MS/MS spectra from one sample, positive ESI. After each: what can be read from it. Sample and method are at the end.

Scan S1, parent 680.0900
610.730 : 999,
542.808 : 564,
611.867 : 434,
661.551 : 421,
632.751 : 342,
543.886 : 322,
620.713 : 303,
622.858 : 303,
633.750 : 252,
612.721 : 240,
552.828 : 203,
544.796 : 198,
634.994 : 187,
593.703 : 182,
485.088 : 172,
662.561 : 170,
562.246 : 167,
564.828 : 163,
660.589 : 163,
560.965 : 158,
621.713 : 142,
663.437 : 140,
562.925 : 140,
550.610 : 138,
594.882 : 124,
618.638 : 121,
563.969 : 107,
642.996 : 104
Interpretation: Reads as inorganic or metal-containing ion. Confidence 0.65. Elutes at 2840 s.

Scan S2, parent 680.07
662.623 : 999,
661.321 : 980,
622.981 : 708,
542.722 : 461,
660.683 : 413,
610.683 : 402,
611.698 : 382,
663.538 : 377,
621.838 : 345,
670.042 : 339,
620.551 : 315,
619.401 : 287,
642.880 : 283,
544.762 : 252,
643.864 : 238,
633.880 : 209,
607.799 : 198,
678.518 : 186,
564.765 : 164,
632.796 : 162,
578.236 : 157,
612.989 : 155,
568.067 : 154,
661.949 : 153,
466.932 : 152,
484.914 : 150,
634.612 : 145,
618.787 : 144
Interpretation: Reads as inorganic or metal-containing ion. Confidence 0.65. Elutes at 2179 s.

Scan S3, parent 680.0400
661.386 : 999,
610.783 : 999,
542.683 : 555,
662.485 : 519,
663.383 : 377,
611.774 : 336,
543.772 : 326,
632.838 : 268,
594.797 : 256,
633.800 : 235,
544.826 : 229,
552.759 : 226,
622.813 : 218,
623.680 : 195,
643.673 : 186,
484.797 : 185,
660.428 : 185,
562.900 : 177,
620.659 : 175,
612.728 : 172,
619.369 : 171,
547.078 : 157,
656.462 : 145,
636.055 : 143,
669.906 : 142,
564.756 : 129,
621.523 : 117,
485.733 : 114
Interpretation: Reads as inorganic or metal-containing ion. Confidence 0.65. Elutes at 2433 s.

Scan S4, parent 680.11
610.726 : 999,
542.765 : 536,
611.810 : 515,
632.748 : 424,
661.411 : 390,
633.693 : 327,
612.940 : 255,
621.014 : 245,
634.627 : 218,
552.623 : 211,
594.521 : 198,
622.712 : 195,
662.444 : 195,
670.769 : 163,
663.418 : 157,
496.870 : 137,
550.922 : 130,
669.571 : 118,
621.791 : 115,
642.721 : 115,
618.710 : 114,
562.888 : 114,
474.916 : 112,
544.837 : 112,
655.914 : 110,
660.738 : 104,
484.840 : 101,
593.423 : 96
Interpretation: Reads as inorganic or metal-containing ion. Confidence 0.65. Elutes at 2737 s.

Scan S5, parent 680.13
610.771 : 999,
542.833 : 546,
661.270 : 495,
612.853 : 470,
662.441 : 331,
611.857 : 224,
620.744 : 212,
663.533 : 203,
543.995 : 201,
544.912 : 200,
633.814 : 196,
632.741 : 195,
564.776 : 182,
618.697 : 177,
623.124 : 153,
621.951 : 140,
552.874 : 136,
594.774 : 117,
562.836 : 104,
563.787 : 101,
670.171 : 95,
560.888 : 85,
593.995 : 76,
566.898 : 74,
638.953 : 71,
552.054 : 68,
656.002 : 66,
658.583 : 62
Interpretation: Reads as inorganic or metal-containing ion. Confidence 0.65. Elutes at 2894 s.

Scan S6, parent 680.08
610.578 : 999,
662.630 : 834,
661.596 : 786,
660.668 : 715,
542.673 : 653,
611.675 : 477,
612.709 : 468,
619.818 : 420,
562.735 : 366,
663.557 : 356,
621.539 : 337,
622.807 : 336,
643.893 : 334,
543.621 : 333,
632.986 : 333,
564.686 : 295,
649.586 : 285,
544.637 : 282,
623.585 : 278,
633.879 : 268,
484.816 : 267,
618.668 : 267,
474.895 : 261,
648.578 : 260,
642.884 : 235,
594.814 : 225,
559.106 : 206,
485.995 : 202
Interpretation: Reads as inorganic or metal-containing ion. Confidence 0.65. Elutes at 2265 s.

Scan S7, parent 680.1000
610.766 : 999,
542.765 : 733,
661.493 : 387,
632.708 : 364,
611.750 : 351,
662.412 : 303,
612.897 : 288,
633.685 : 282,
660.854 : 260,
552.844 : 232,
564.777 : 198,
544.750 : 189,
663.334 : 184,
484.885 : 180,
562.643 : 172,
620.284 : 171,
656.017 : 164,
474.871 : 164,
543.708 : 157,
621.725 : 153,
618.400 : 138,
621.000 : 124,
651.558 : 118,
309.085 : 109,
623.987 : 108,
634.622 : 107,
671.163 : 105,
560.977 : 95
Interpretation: Reads as inorganic or metal-containing ion. Confidence 0.65. Elutes at 2707 s.

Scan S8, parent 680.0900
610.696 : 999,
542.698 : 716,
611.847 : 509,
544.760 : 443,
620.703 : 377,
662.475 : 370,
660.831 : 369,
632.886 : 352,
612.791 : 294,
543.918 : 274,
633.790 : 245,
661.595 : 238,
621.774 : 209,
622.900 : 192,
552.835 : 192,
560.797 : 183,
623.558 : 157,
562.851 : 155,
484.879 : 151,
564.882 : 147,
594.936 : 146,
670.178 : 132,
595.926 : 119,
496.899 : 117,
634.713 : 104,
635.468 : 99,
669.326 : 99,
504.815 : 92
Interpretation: Reads as inorganic or metal-containing ion. Confidence 0.65. Elutes at 2832 s.

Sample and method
Organism: Prochlorococcus marinus
Mass spectrometer: LTQ XL
Preparation in this study: Total lipid extract of culture; LTQ XL mass spectrometry, positive ion mode.
This injection: extract: total lipid extract; strain: MIT 9215; material: culture cells; method: LTQ XL, positive mode
Study: Prochlorococcus marinus str. MIT 9215 TLE positive mode
Keywords: Cyanobacteria, intact polar lipids, Prochlorococcus
Accession: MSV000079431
